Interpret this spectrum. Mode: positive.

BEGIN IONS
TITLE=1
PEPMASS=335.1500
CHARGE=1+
227.1078 51 C15H15O2+
238.1108 38
257.1184 100 C16H17O3+
259.1158 46
268.1211 61
280.1213 57
287.1294 41
305.1396 55 C17H21O5+
317.1753 33
318.1786 74
END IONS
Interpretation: Best ion formula, uncertain: C18H23O6+. (p = 0.53). Retention time: 9.5 min.

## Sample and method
Source given for the study: environmental samples
MS platform: Q Exactive
Study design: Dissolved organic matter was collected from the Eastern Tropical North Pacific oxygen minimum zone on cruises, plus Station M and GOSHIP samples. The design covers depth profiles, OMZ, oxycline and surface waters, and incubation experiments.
Extract: solid phase extraction (PPL), methanol
Method: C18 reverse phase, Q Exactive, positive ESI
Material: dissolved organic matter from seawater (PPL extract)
Project: Lab ETNP 2017 and 2018
Tags: DOM, marine metabolomes
MassIVE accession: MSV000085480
